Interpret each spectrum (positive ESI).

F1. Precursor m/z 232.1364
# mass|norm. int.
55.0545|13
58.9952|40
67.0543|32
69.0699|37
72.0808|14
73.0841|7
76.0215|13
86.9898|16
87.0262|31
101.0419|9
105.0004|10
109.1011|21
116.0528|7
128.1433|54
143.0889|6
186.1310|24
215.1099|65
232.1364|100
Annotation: Likely 2-heptyl-1,3-thiazolidine-4-carboxylic acid, CCCCCCCC1NC(C(=O)O)CS1 (C11H21NO2S, [M+H]+). Class: Carboxylic acids and derivatives. Retention time: 2.5 min.
Structure candidates for C11H21NO2S [M+H]+, most likely first: 2-heptyl-1,3-thiazolidine-4-carboxylic acid, CCCCCCCC1NC(C(=O)O)CS1, p=70% | 2-heptan-3-yl-1,3-thiazolidine-4-carboxylic acid, CCCCC(CC)C1NC(C(=O)O)CS1, p=3% | other, p=27%
Fragment ions: 232.1364 C11H22NO2S+ precursor | 215.1099 C11H19O2S+ | 186.1310 C10H20NS+ | 143.0889 C8H15S+ | 128.1433 C8H18N+ | 116.0528 C5H10NS+ | 109.1011 C8H13+ | 105.0004 C3H5O2S+ | 101.0419 C5H9S+ | 87.0262 C4H7S+ | 86.9898 C3H3OS+ | 76.0215 C2H6NS+ | 72.0808 C4H10N+ | 69.0699 C5H9+ | 67.0543 C5H7+ | 58.9952 C2H3S+ | 55.0545 C4H7+

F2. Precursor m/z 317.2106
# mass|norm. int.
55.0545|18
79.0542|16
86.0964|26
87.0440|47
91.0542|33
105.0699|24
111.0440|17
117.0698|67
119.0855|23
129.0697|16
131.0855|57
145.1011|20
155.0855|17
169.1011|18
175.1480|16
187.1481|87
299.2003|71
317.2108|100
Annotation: Precursor loses H2O to 299.2003. Low-mass fragments fit 169.1011 C13H13+, 155.0855 C12H11+, 145.1011 C11H13+, 131.0855 C10H11+, 129.0697 C10H9+, 119.0855 C9H11+, 117.0698 C9H9+, 111.0440 C6H7O2+, 105.0699 C8H9+, 91.0542 C7H7+, 87.0440 C4H7O2+, 86.0964 C5H12N+, 79.0542 C6H7+, 55.0545 C4H7+. Commonly read as 91.0542 (benzyl or tropylium), 86.0964 (leucine or isoleucine immonium), though other structures fit. Retention time: 2.5 min.

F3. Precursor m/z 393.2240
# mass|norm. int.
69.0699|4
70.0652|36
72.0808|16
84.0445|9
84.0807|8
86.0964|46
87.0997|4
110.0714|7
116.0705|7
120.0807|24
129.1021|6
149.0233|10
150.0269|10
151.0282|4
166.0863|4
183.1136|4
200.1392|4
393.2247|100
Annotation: Low-mass fragments fit 129.1021 C6H13N2O+, 120.0807 C8H10N+, 116.0705 C5H10NO2+, 110.0714 C5H8N3+, 86.0964 C5H12N+, 84.0807 C5H10N+, 84.0445 C4H6NO+, 72.0808 C4H10N+, 70.0652 C4H8N+, 69.0699 C5H9+. Commonly read as 120.0807 (phenylalanine immonium), 110.0714 (histidine immonium), 86.0964 (leucine or isoleucine immonium), though other structures fit. Candidate ion formulas, none certain: C18H29N6O4+, score 0.11. Retention time: 2.5 min.

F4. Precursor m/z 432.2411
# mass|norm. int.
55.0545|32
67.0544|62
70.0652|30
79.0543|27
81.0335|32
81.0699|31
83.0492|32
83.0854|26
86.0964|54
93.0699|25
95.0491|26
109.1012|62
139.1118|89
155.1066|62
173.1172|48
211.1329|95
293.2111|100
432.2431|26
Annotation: Best ion formula, uncertain: C21H38NO6S+. Retention time: 2.6 min.
Fragment ions: 432.2431 C21H38NO6S+ precursor | 293.2111 C18H29O3+ | 211.1329 C12H19O3+ | 173.1172 C9H17O3+ | 155.1066 C9H15O2+ | 139.1118 C9H15O+ | 109.1012 C8H13+ | 95.0491 C6H7O+ | 93.0699 C7H9+ | 86.0964 C5H12N+ | 83.0854 C6H11+ | 83.0492 C5H7O+ | 81.0699 C6H9+ | 81.0335 C5H5O+ | 79.0543 C6H7+ | 70.0652 C4H8N+ | 67.0544 C5H7+ | 55.0545 C4H7+

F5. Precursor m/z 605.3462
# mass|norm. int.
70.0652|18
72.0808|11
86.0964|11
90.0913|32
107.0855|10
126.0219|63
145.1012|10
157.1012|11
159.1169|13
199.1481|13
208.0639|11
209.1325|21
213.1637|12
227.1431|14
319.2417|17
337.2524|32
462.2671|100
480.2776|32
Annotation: Best ion formula, uncertain: C29H53N2O9S+. Retention time: 2.6 min.
Fragment ions: 480.2776 C26H42NO5S+ | 462.2671 C26H40NO4S+ | 337.2524 C16H37N2O3S+ | 227.1431 C16H19O+ | 213.1637 C16H21+ | 208.0639 C7H14NO4S+ | 199.1481 C15H19+ | 159.1169 C12H15+ | 157.1012 C12H13+ | 145.1012 C11H13+ | 126.0219 C2H8NO3S+ | 107.0855 C8H11+ | 90.0913 C4H12NO+ | 86.0964 C5H12N+ | 72.0808 C4H10N+ | 70.0652 C4H8N+

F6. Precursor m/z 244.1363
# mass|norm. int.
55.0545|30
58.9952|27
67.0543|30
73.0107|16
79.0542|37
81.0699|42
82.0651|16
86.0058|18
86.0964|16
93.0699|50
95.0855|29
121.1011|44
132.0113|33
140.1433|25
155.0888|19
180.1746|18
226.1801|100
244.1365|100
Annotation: Likely formula C12H21NO2S ([M+H]+, ion C12H22NO2S+). Retention time: 2.6 min.
Structure candidates for C12H21NO2S [M+H]+, most likely first: CCCCCC=CCC1NC(C(=O)O)CS1 (in silico), p=18% | other, p=82%
Fragment ions: 244.1365 C12H22NO2S+ precursor | 180.1746 C12H22N+ | 155.0888 C9H15S+ | 140.1433 C9H18N+ | 132.0113 C4H6NO2S+ | 121.1011 C9H13+ | 95.0855 C7H11+ | 93.0699 C7H9+ | 86.0964 C5H12N+ | 86.0058 C3H4NS+ | 82.0651 C5H8N+ | 81.0699 C6H9+ | 79.0542 C6H7+ | 73.0107 C3H5S+ | 67.0543 C5H7+ | 58.9952 C2H3S+ | 55.0545 C4H7+

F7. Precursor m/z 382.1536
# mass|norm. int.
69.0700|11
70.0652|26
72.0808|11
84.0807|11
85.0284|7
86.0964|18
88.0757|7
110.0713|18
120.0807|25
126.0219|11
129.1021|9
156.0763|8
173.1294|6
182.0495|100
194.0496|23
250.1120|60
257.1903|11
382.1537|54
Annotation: Likely formula C16H23N5O4S ([M+H]+, ion C16H24N5O4S+). Class: Purine nucleosides. Retention time: 2.6 min.
Structure candidates for C16H23N5O4S [M+H]+, most likely first: CSc1nc(NCC=C(C)C)c2ncn(C3OC(CO)C(O)C3O)c2n1, p=44% | C=C(C)CCNc1nc(SC)nc2c1ncn2C1OC(CO)C(O)C1O, p=8% | CSc1nc2c(NCC=C(C)C)ncnc2n1C1OC(CO)C(O)C1O, p=4% | CSc1nc(NC=CC(C)C)c2ncn(C3OC(CO)C(O)C3O)c2n1, p=3% | other, p=41%
Fragment ions: 382.1537 C16H24N5O4S+ precursor | 250.1120 C11H16N5S+ | 194.0496 C7H8N5S+ | 182.0495 C6H8N5S+ | 173.1294 C8H17N2O2+ | 156.0763 C6H10N3O2+ | 129.1021 C6H13N2O+ | 126.0219 C2H8NO3S+ | 120.0807 C8H10N+ | 110.0713 C5H8N3+ | 88.0757 C4H10NO+ | 86.0964 C5H12N+ | 85.0284 C4H5O2+ | 84.0807 C5H10N+ | 72.0808 C4H10N+ | 70.0652 C4H8N+ | 69.0700 C5H9+

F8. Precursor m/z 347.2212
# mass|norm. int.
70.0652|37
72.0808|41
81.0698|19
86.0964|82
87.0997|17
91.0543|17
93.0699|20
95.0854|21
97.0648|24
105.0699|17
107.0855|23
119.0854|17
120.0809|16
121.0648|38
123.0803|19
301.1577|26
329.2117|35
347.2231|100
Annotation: Precursor loses H2O to 329.2117. Low-mass fragments fit 123.0803 C8H11O+, 121.0648 C8H9O+, 120.0809 C8H10N+, 119.0854 C9H11+, 107.0855 C8H11+, 105.0699 C8H9+, 97.0648 C6H9O+, 95.0854 C7H11+, 93.0699 C7H9+, 91.0543 C7H7+, 86.0964 C5H12N+, 81.0698 C6H9+, 72.0808 C4H10N+, 70.0652 C4H8N+. Commonly read as 120.0809 (phenylalanine immonium), 91.0543 (benzyl or tropylium), 86.0964 (leucine or isoleucine immonium), though other structures fit. Retention time: 2.6 min.

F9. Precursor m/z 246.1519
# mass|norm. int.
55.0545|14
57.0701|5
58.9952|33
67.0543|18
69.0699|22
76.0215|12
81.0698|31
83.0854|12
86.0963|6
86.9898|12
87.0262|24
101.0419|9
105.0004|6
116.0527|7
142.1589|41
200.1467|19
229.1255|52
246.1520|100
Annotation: Likely 2-octyl-1,3-thiazolidine-4-carboxylic acid, CCCCCCCCC1NC(C(=O)O)CS1 (C12H23NO2S, [M+H]+). Class: Carboxylic acids and derivatives. Retention time: 2.6 min.
Structure candidates for C12H23NO2S [M+H]+, most likely first: 2-octyl-1,3-thiazolidine-4-carboxylic acid, CCCCCCCCC1NC(C(=O)O)CS1, p=70% | other, p=30%
Fragment ions: 246.1520 C12H24NO2S+ precursor | 229.1255 C12H21O2S+ | 200.1467 C11H22NS+ | 142.1589 C9H20N+ | 116.0527 C5H10NS+ | 105.0004 C3H5O2S+ | 101.0419 C5H9S+ | 87.0262 C4H7S+ | 86.9898 C3H3OS+ | 86.0963 C5H12N+ | 83.0854 C6H11+ | 81.0698 C6H9+ | 76.0215 C2H6NS+ | 69.0699 C5H9+ | 67.0543 C5H7+ | 58.9952 C2H3S+ | 57.0701 C4H9+ from *CCCC | 55.0545 C4H7+

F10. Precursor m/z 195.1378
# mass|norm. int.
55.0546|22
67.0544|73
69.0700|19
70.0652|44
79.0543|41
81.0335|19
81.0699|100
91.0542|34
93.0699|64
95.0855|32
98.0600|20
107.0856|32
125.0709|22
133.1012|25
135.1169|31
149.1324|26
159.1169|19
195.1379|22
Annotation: Precursor loses 2 H2O to 159.1169, CH2O2 to 149.1324, C2H4O2 to 135.1169. Low-mass fragments fit 149.1324 C11H17+, 135.1169 C10H15+, 133.1012 C10H13+, 125.0709 C6H9N2O+, 107.0856 C8H11+, 95.0855 C7H11+, 93.0699 C7H9+, 91.0542 C7H7+, 81.0699 C6H9+, 81.0335 C5H5O+, 79.0543 C6H7+, 69.0700 C5H9+, 67.0544 C5H7+, 55.0546 C4H7+. Commonly read as 91.0542 (benzyl or tropylium), though other structures fit. Retention time: 2.6 min.

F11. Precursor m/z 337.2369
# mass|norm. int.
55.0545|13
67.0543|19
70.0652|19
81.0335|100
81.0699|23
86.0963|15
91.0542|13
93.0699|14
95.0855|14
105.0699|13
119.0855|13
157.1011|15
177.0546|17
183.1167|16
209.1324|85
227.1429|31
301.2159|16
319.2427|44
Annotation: Precursor loses 2 H2O to 301.2159. Low-mass fragments fit 119.0855 C9H11+, 105.0699 C8H9+, 95.0855 C7H11+, 93.0699 C7H9+, 91.0542 C7H7+, 86.0963 C5H12N+, 81.0699 C6H9+, 81.0335 C5H5O+, 70.0652 C4H8N+, 67.0543 C5H7+, 55.0545 C4H7+. Commonly read as 70.0652 (proline immonium), though other structures fit. Retention time: 2.6 min.

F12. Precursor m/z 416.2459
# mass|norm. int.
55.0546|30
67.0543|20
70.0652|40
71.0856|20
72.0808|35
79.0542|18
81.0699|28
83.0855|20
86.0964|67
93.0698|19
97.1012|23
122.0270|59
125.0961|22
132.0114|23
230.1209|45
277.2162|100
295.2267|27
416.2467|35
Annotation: Likely formula C21H37NO5S ([M+H]+, ion C21H38NO5S+). Retention time: 2.6 min.
Fragment ions: 416.2467 C21H38NO5S+ precursor | 295.2267 C18H31O3+ | 277.2162 C18H29O2+ | 230.1209 C11H20NO2S+ | 132.0114 C4H6NO2S+ | 125.0961 C8H13O+ | 122.0270 C3H8NO2S+ | 97.1012 C7H13+ | 93.0698 C7H9+ | 86.0964 C5H12N+ | 83.0855 C6H11+ | 81.0699 C6H9+ | 79.0542 C6H7+ | 72.0808 C4H10N+ | 71.0856 C5H11+ | 70.0652 C4H8N+ | 67.0543 C5H7+ | 55.0546 C4H7+

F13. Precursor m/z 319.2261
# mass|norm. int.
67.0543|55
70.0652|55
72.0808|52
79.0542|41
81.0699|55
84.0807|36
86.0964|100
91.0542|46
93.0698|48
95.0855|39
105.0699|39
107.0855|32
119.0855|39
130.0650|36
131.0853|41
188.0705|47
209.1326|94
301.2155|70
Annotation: Precursor loses H2O to 301.2155. Low-mass fragments fit 131.0853 C10H11+, 119.0855 C9H11+, 107.0855 C8H11+, 105.0699 C8H9+, 95.0855 C7H11+, 93.0698 C7H9+, 91.0542 C7H7+, 86.0964 C5H12N+, 84.0807 C5H10N+, 81.0699 C6H9+, 79.0542 C6H7+, 72.0808 C4H10N+, 70.0652 C4H8N+, 67.0543 C5H7+. Commonly read as 91.0542 (benzyl or tropylium), 86.0964 (leucine or isoleucine immonium), 84.0807 (lysine or pipecolate immonium), though other structures fit. Retention time: 2.6 min.

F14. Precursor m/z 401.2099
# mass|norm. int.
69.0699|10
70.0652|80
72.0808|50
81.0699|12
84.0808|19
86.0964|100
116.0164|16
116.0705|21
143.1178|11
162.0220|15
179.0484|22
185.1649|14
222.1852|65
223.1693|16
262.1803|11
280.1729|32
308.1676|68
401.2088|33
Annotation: Candidate ion formulas, none certain: C19H33N2O5S+, score 0.80. If right, neutral C19H32N2O5S, [M+H]+. Under C19H33N2O5S+: fragment formulas: 308.1676 C17H26NO2S+, 280.1729 C16H26NOS+, 262.1803 C16H24NO2+, 223.1693 C14H23O2+, 222.1852 C14H24NO+, 185.1649 C10H21N2O+, 162.0220 C5H8NO3S+, 143.1178 C7H15N2O+, 116.0705 C5H10NO2+, 116.0164 C4H6NOS+, 86.0964 C5H12N+, 84.0808 C5H10N+, 81.0699 C6H9+, 72.0808 C4H10N+, 70.0652 C4H8N+, 69.0699 C5H9+. Retention time: 2.6 min.

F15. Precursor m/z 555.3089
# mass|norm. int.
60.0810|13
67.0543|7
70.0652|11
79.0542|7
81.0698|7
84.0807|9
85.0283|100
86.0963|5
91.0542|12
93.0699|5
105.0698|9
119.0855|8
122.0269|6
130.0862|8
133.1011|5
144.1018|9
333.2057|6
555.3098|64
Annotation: Candidate ion formulas, none certain: C28H47N2O7S+, score 0.52. Under C28H47N2O7S+: fragments: 333.2057 C20H29O4+, 144.1018 C7H14NO2+, 133.1011 C10H13+, 130.0862 C6H12NO2+, 122.0269 C3H8NO2S+, 119.0855 C9H11+, 105.0698 C8H9+, 93.0699 C7H9+, 91.0542 C7H7+, 86.0963 C5H12N+, 85.0283 C4H5O2+, 84.0807 C5H10N+, 81.0698 C6H9+, 79.0542 C6H7+, 70.0652 C4H8N+, 67.0543 C5H7+, 60.0810 C3H10N+. Retention time: 2.7 min.

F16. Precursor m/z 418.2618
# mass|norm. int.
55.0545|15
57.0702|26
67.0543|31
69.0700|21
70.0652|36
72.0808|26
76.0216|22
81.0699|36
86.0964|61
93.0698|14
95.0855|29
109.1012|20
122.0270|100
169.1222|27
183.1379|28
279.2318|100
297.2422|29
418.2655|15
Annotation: Likely formula C21H39NO5S ([M+H]+, ion C21H40NO5S+). Retention time: 2.7 min.
Fragment ions: 418.2655 C21H40NO5S+ precursor | 297.2422 C18H33O3+ | 279.2318 C18H31O2+ | 183.1379 C11H19O2+ | 169.1222 C10H17O2+ | 122.0270 C3H8NO2S+ | 109.1012 C8H13+ | 95.0855 C7H11+ | 93.0698 C7H9+ | 86.0964 C5H12N+ | 81.0699 C6H9+ | 76.0216 C2H6NS+ | 72.0808 C4H10N+ | 70.0652 C4H8N+ | 69.0700 C5H9+ | 67.0543 C5H7+ | 57.0702 C4H9+ | 55.0545 C4H7+

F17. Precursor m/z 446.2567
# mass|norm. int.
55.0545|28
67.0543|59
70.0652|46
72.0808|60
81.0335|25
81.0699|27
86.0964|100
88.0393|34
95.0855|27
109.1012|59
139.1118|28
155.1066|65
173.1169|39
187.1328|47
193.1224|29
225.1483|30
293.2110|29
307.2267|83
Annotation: Best ion formula, uncertain: C22H40NO6S+. Retention time: 2.7 min.
Fragment ions: 307.2267 C19H31O3+ | 293.2110 C18H29O3+ | 225.1483 C13H21O3+ | 193.1224 C12H17O2+ | 187.1328 C10H19O3+ | 173.1169 C9H17O3+ | 155.1066 C9H15O2+ | 139.1118 C9H15O+ | 109.1012 C8H13+ | 95.0855 C7H11+ | 88.0393 C3H6NO2+ | 86.0964 C5H12N+ | 81.0699 C6H9+ | 81.0335 C5H5O+ | 72.0808 C4H10N+ | 70.0652 C4H8N+ | 67.0543 C5H7+ | 55.0545 C4H7+

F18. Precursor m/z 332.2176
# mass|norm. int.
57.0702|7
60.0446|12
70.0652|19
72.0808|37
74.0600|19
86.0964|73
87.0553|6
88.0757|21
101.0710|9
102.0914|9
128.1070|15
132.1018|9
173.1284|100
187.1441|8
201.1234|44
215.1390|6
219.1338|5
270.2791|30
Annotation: Likely formula C15H29N3O5 ([M+H]+, ion C15H30N3O5+). Retention time: 2.7 min.
Structure candidates for C15H29N3O5 [M+H]+, most likely first: Thr-Val-Leu, CC(C)CC(NC(=O)C(NC(=O)C(N)C(C)O)C(C)C)C(=O)O, p=20% | Thr-Val-Ile, CCC(C)C(NC(=O)C(NC(=O)C(N)C(C)O)C(C)C)C(=O)O, p=14% | other, p=66%
Fragment ions: 219.1338 C9H19N2O4+ | 215.1390 C10H19N2O3+ | 201.1234 C9H17N2O3+ | 187.1441 C9H19N2O2+ | 173.1284 C8H17N2O2+ | 132.1018 C6H14NO2+ | 128.1070 C7H14NO+ | 102.0914 C5H12NO+ | 101.0710 C4H9N2O+ | 88.0757 C4H10NO+ | 87.0553 C3H7N2O+ | 86.0964 C5H12N+ | 74.0600 C3H8NO+ | 72.0808 C4H10N+ | 70.0652 C4H8N+ | 60.0446 C2H6NO+ | 57.0702 C4H9+

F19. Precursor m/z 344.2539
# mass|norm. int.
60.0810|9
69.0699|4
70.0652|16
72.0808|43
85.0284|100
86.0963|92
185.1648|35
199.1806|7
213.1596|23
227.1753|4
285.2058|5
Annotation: Tentatively Val-Leu-Ile, CCC(C)C(NC(=O)C(CC(C)C)NC(=O)C(N)C(C)C)C(=O)O or a related isomer (C17H33N3O4, [M+H]+). Class: Polypeptides. Retention time: 2.7 min.
Structure candidates for C17H33N3O4 [M+H]+, most likely first: Val-Ile-Ile, CCC(C)C(NC(=O)C(NC(=O)C(N)C(C)C)C(C)CC)C(=O)O, p=6% | Val-Ile-Leu, CCC(C)C(NC(=O)C(N)C(C)C)C(=O)NC(CC(C)C)C(=O)O, p=4% | Val-Leu-Ile, CCC(C)C(NC(=O)C(CC(C)C)NC(=O)C(N)C(C)C)C(=O)O, p=3% | other, p=87%
Fragment ions: 285.2058 C16H29O4+ | 227.1753 C12H23N2O2+ | 213.1596 C11H21N2O2+ | 199.1806 C11H23N2O+ | 185.1648 C10H21N2O+ | 86.0963 C5H12N+ | 85.0284 C4H5O2+ | 72.0808 C4H10N+ | 70.0652 C4H8N+ | 69.0699 C5H9+ | 60.0810 C3H10N+

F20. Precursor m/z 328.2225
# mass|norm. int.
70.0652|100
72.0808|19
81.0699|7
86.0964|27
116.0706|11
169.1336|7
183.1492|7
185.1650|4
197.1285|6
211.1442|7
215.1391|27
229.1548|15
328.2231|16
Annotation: Tentatively CCC(C)C(NC(=O)C1CCCN1C(=O)C(N)C(C)C)C(=O)O or a related isomer (C16H29N3O4, [M+H]+). Retention time: 2.7 min.
Structure candidates for C16H29N3O4 [M+H]+, most likely first: Ile-Pro-Val, CCC(C)C(N)C(=O)N1CCCC1C(=O)NC(C(=O)O)C(C)C, p=28% | Leu-Pro-Val, CC(C)CC(N)C(=O)N1CCCC1C(=O)NC(C(=O)O)C(C)C, p=10% | CCC(C)C(NC(=O)C1CCCN1C(=O)C(N)C(C)C)C(=O)O, p=3% | other, p=59%
Fragment ions: 328.2231 C16H30N3O4+ precursor | 229.1548 C11H21N2O3+ | 215.1391 C10H19N2O3+ | 211.1442 C11H19N2O2+ | 197.1285 C10H17N2O2+ | 185.1650 C10H21N2O+ | 183.1492 C10H19N2O+ | 169.1336 C9H17N2O+ | 116.0706 C5H10NO2+ | 86.0964 C5H12N+ | 81.0699 C6H9+ | 72.0808 C4H10N+ | 70.0652 C4H8N+

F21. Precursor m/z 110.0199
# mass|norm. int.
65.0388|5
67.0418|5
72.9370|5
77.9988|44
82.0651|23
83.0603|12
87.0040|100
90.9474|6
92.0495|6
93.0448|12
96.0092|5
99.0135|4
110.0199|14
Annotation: No annotation. Retention time: 2.7 min.

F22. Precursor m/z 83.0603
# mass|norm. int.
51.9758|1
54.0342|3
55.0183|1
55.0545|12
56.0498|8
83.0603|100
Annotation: The ion is C4H7N2+. Possibly formed in the source. Retention time: 2.7 min.

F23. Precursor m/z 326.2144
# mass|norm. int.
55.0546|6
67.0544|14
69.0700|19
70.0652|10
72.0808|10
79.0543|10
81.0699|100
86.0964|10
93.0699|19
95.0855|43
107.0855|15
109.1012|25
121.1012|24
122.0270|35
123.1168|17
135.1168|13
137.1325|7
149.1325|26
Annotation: [M+H]+ of C18H31NO2S; best candidate, uncertain: S-farnesylcysteine, CC(C)=CCCC(C)=CCCC(C)=CCSCC(N)C(=O)O. Class: Prenol lipids. Retention time: 2.8 min.
Structure candidates for C18H31NO2S [M+H]+, most likely first: S-farnesylcysteine, CC(C)=CCCC(C)=CCCC(C)=CCSCC(N)C(=O)O, p=70% | CC(C)=CCCC(C)=CCCC(C)=CCNC(CS)C(=O)O, p=8% | other, p=22%
Fragment ions: 149.1325 C11H17+ | 137.1325 C10H17+ | 135.1168 C10H15+ | 123.1168 C9H15+ | 122.0270 C3H8NO2S+ | 121.1012 C9H13+ | 109.1012 C8H13+ | 107.0855 C8H11+ | 95.0855 C7H11+ | 93.0699 C7H9+ | 86.0964 C5H12N+ | 81.0699 C6H9+ | 79.0543 C6H7+ | 72.0808 C4H10N+ | 70.0652 C4H8N+ | 69.0700 C5H9+ | 67.0544 C5H7+ | 55.0546 C4H7+

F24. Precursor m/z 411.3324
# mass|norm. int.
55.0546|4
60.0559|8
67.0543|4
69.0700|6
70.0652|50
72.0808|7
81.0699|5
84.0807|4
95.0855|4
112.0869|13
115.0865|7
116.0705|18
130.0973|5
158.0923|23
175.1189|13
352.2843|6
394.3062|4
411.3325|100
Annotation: A weak lead: FA 16:1 amide of arginine, C22H42N4O3, [M+H]+. Retention time: 2.8 min.
Fragment ions: 411.3325 C22H43N4O3+ precursor | 394.3062 C22H40N3O3+ | 352.2843 C21H38NO3+ | 175.1189 C6H15N4O2+ | 158.0923 C6H12N3O2+ | 130.0973 C5H12N3O+ | 116.0705 C5H10NO2+ | 115.0865 C5H11N2O+ | 112.0869 C5H10N3+ | 95.0855 C7H11+ | 84.0807 C5H10N+ | 81.0699 C6H9+ | 72.0808 C4H10N+ | 70.0652 C4H8N+ | 69.0700 C5H9+ | 67.0543 C5H7+ | 55.0546 C4H7+

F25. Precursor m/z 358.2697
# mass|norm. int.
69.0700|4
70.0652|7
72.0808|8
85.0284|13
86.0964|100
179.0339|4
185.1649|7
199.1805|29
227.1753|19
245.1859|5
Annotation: Likely formula C18H35N3O4 ([M+H]+, ion C18H36N3O4+). Retention time: 2.8 min.
Structure candidates for C18H35N3O4 [M+H]+, most likely first: Leu-leu-leu, CC(C)CC(N)C(=O)NC(CC(C)C)C(=O)NC(CC(C)C)C(=O)O, p=15% | Ile-Ile-Ile, CCC(C)C(N)C(=O)NC(C(=O)NC(C(=O)O)C(C)CC)C(C)CC, p=4% | other, p=81%
Fragment ions: 245.1859 C12H25N2O3+ | 227.1753 C12H23N2O2+ | 199.1805 C11H23N2O+ | 185.1649 C10H21N2O+ | 179.0339 C9H7O4+ | 86.0964 C5H12N+ | 85.0284 C4H5O2+ | 72.0808 C4H10N+ | 70.0652 C4H8N+ | 69.0700 C5H9+

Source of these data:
Organism or sample type: Mus musculus
MS platform: Q Exactive
Run details: setting: duodenum; method: C8 reverse phase, positive mode, Q Exactive ddMS2; treatment: uninfected control; time: 89 days post infection; material: small intestine tissue; health: healthy; distance from anus: 50 cm
Study: Mice GIMap Small-Intestine Positive
MassIVE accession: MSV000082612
